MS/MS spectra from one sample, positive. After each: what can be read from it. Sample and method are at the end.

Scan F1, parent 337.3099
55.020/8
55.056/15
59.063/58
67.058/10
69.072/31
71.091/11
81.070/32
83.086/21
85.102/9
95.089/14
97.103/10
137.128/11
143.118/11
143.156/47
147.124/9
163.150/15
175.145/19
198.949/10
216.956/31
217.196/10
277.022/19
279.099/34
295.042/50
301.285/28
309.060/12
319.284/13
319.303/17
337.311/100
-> Ion formula probably C22H41O2+. Much of the strong signal is not assigned to this ion. Eluted at 1.2 min.

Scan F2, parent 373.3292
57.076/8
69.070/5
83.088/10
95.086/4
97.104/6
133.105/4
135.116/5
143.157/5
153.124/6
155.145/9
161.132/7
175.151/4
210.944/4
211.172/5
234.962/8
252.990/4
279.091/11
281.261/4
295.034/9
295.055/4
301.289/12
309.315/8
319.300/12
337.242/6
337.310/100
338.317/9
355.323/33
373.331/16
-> Ion formula probably C22H45O4+. Eluted at 1.2 min.
Annotated peaks: m/z 373.331 C22H45O4+ (precursor); m/z 355.323 C22H43O3+ loss of H2O; m/z 337.310 C22H41O2+ loss of 2 H2O; m/z 319.300 C22H39O+ loss of 3 H2O; m/z 309.315 C21H41O+ loss of CH2O2 + H2O; m/z 301.289 C22H37+ loss of H8O4; m/z 161.132 C12H17+; m/z 69.070 C5H9+

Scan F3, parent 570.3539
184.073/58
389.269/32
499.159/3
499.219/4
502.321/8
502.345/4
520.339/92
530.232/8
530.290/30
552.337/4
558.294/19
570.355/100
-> C30H53NO7P+; most likely C30H52NO7P as [M+H]+. No structure assigned. Class: Glycerophospholipids. Eluted at 1.4 min.
Annotated peaks: m/z 570.355 C30H53NO7P+ (precursor); m/z 520.339 C26H51NO7P+ loss of C4H2; m/z 389.269 C24H37O4+; m/z 184.073 C5H15NO4P+

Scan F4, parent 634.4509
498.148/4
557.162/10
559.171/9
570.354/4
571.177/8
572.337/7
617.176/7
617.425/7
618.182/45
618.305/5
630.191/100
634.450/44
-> The ion is C33H64NO10+. A better scan would help confirm this. Much of the strong signal is not assigned to this ion. Eluted at 1.4 min.

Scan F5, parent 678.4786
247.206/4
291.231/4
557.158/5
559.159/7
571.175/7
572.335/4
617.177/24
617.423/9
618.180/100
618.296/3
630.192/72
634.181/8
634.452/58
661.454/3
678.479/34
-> Ion formula probably C35H68NO11+. A better scan would help confirm this. Much of the strong signal is not assigned to this ion. Eluted at 1.4 min.

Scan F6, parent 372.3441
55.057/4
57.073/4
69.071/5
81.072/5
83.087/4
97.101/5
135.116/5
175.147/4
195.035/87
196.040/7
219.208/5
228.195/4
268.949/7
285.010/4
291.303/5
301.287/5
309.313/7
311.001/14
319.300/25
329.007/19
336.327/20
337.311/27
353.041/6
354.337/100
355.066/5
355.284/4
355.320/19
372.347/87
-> Ion formula probably C22H46NO3+. A better scan would help confirm this. Eluted at 1.4 min.
Annotated peaks: m/z 372.347 C22H46NO3+ (precursor); m/z 355.320 C22H43O3+ loss of NH3; m/z 354.337 C22H44NO2+ loss of H2O; m/z 337.311 C22H41O2+ loss of H2O + NH3; m/z 336.327 C22H42NO+ loss of 2 H2O; m/z 319.300 C22H39O+ loss of 2 H2O + NH3; m/z 291.303 C21H39+ loss of CH7NO3; m/z 135.116 C10H15+; m/z 97.101 C7H13+

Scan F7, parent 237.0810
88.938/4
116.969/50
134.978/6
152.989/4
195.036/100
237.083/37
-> Reads as calcium adduct ion (CaC8H21O3S+). Eluted at 1.5 min.

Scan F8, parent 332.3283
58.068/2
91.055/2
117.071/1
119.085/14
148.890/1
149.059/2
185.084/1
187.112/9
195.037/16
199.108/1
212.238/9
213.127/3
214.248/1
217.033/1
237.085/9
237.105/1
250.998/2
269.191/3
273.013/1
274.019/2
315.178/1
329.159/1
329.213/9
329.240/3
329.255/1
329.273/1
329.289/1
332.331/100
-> The ion is C23H42N+. A better scan would help confirm this. Eluted at 1.5 min.

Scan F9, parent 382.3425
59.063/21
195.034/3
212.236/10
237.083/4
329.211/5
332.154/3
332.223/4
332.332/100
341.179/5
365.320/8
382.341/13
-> Ion formula probably C20H46NO5+. What was isolated is the M+2 isotope of that ion. Eluted at 1.5 min.

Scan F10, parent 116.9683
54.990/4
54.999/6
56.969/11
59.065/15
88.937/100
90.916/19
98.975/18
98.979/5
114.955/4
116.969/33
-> Likely inorganic or metal-containing ion. Eluted at 1.5 min.

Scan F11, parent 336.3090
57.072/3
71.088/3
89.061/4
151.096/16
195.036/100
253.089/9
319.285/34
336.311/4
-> The ion is C18H42NO4+. A better scan would help confirm this. Much of the strong signal is not assigned to this ion. Eluted at 1.5 min.

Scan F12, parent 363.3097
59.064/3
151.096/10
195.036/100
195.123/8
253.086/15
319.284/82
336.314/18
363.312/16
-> Ion formula probably C20H43O5+. Possibly formed in the source. Much of the strong signal is not assigned to this ion. Eluted at 1.5 min.

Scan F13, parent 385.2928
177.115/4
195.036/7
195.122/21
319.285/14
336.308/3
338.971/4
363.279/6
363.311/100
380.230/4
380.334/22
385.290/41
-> Ion formula probably C20H42NaO5+. This ion alone may not settle the call. Much of the strong signal is not assigned to this ion. Eluted at 1.6 min.

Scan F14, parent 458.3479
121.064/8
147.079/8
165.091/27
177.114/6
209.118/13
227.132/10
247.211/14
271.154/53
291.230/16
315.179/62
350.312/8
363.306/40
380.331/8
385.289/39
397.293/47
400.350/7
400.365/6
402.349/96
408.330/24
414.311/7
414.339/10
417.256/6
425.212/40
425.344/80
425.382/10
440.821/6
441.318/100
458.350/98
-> The ion is C25H48NO6+. A better scan would help confirm this. Eluted at 1.6 min.

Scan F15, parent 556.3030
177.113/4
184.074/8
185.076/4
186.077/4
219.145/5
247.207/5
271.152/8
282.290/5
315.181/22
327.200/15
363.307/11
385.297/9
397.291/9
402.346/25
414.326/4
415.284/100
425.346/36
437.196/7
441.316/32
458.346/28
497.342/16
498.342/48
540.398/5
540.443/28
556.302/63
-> Ion formula probably C28H47NO8P+. Eluted at 1.6 min.

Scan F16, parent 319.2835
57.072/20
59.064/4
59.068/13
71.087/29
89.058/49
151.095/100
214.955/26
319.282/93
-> The ion is C18H39O4+. A better scan would help confirm this. Eluted at 1.6 min.

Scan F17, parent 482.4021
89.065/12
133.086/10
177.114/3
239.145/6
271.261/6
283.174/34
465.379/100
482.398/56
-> Precursor loses NH3 to 465.379. Fragments with one fitting formula: 133.086 C6H13O3+. Candidate ion formulas, none certain: C29H56NO2S+, score 0.45. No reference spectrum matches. Eluted at 1.6 min.

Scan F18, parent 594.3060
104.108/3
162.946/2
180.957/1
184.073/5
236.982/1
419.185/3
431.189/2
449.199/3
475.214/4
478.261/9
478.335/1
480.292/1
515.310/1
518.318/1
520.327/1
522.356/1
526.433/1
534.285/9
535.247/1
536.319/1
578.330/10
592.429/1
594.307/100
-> Precursor loses C2H4O2 to 534.285. Fragments with one fitting formula: 104.108 C5H14NO+. No confident formula. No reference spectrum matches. Eluted at 1.6 min.

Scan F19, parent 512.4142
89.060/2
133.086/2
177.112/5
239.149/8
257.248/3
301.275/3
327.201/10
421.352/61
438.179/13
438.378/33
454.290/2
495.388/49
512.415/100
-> C26H58NO8+; most likely C26H54O8 as [M+NH4]+. No structure assigned. Class: Organooxygen compounds. A better scan would help confirm this. Eluted at 1.7 min.
Candidates for C26H54O8 [M+NH4]+, with the chance of each: Dodecylheptaglycol, CCCCCCCCCCCCOCCOCCOCCOCCOCCOCCOCCO, p=41%; something else, p=59%
Annotated peaks: m/z 512.415 C26H58NO8+ (precursor); m/z 495.388 C26H55O8+ loss of NH3; m/z 421.352 C23H49O6+ loss of C3H9NO2; m/z 327.201 C14H31O8+; m/z 257.248 C16H33O2+; m/z 239.149 C10H23O6+; m/z 177.112 C8H17O4+; m/z 133.086 C6H13O3+

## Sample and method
Source: Rattus norvegicus
Preparation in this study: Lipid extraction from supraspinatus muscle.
Run details: setting: right shoulder; time: 60 days after surgery; material: supraspinatus muscle; health: rotator cuff tear
Study: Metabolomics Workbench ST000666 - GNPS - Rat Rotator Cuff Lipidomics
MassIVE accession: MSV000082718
